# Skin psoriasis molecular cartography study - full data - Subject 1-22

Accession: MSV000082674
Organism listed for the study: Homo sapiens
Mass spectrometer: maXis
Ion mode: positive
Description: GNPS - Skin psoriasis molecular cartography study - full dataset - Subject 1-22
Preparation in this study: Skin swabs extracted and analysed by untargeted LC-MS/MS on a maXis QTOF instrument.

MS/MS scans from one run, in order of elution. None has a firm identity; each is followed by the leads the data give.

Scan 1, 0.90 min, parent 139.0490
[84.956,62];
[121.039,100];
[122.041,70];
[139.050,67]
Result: Best ion formula, uncertain: C6H7N2O2+. A better scan would help confirm this.

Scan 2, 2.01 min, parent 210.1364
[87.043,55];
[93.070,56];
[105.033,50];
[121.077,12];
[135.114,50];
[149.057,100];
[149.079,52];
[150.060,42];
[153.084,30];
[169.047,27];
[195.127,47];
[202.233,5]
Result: Unassigned.

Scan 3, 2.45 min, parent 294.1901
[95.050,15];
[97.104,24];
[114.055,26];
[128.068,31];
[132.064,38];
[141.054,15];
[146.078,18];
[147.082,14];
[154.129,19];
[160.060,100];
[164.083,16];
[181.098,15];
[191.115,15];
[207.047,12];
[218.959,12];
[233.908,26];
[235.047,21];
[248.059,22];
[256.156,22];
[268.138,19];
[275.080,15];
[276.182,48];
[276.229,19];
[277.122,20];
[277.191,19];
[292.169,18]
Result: Best ion formula, uncertain: C13H28NO6+. A better scan would help confirm this.

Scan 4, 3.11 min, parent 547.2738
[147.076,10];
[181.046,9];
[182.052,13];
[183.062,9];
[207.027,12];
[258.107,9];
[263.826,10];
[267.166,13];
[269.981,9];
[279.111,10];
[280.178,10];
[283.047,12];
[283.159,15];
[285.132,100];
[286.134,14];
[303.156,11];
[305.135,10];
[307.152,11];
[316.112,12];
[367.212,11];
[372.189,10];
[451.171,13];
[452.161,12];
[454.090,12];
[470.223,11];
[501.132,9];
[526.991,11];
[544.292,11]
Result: Best ion formula, uncertain: C24H44NaO12+. Another ion of the same compound would help confirm this.

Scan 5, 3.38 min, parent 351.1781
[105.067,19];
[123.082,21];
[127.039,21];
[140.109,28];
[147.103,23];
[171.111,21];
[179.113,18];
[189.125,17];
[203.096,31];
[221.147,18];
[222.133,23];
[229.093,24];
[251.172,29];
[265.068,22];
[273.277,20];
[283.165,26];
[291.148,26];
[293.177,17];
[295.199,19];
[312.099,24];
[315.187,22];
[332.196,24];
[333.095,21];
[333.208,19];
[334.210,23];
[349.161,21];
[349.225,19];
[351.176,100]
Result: Best ion formula, uncertain: C17H28NaO6+. The call may need more than this one scan. Some main peaks are unassigned, so the spectrum may be mixed.

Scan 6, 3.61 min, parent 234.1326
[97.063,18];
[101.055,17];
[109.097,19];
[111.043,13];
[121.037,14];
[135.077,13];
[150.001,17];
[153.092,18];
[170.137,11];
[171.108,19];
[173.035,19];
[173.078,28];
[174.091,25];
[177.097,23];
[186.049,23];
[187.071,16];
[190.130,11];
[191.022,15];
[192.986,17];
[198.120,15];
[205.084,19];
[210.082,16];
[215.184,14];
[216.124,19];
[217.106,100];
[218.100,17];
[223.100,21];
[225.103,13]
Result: Best ion formula, uncertain: C10H20NO5+. Some main peaks are unassigned, so the spectrum may be mixed.

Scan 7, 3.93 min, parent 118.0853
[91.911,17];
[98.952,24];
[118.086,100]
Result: Best ion formula, uncertain: C5H12NO2+. A better scan would help confirm this.

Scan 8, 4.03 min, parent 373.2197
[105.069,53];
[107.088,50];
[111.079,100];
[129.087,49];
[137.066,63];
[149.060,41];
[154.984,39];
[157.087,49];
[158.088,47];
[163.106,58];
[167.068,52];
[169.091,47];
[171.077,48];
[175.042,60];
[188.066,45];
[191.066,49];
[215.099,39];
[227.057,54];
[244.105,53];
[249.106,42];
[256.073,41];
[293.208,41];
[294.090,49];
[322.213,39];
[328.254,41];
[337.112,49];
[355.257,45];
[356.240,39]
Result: By mass alone: 163.106 C6H15N2O3+, 105.069 C8H9+.
